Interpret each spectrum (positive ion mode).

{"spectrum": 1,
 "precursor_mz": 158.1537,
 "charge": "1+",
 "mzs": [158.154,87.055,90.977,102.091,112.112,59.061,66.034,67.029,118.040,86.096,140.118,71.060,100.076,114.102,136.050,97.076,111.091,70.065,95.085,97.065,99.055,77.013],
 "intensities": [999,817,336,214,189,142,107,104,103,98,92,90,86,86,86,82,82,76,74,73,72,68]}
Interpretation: Ion C9H20NO+, likely [M+H]+ of C9H19NO; structure open. RT = 11.5 min

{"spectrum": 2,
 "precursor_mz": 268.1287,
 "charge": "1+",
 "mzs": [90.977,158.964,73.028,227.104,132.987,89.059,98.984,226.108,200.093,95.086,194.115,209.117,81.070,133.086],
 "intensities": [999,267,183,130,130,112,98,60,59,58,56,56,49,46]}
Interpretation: Small ions: 95.086 C7H11+, 89.059 C4H9O2+, 73.028 C3H5O2+. Formula: undetermined. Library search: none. RT = 11.6 min

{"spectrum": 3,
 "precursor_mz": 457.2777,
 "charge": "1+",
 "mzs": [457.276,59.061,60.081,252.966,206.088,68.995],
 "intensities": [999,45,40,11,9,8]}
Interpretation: Small ions: 60.081 C3H10N+, 59.061 C2H7N2+. Formula: undetermined. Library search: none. RT = 12.0 min

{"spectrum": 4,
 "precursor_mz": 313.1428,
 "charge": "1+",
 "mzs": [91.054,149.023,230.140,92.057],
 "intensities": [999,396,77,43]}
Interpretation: Likely Benzyl butyl phthalate, CCCCOC(=O)c1ccccc1C(=O)OCc1ccccc1 or a close isomer (C19H20O4, [M+H]+). Likely class: Benzene and substituted derivatives. This scan alone may not settle the call. RT = 12.1 min.
Ranked candidates for C19H20O4 [M+H]+: Benzyl butyl phthalate, CCCCOC(=O)c1ccccc1C(=O)OCc1ccccc1: 0.78; none of these: 0.22
Assigned peaks: 91.054 = C7H7+; 149.023 = C8H5O3+

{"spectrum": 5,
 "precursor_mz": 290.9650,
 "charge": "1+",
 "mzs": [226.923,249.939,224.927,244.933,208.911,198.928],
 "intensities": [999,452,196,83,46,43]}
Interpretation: Likely inorganic or metal-containing ion. RT = 12.4 min

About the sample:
Source given for the study: built environment
Instrument: Q Exactive
Preparation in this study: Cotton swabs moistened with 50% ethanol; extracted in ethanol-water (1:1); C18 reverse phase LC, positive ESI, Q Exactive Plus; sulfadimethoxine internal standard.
Run details: extract: 50% ethanol; surface location: elevatorFloor; setting: research building; material: linoleum surface swab; method: C18 positive ESI Q Exactive Plus
Title: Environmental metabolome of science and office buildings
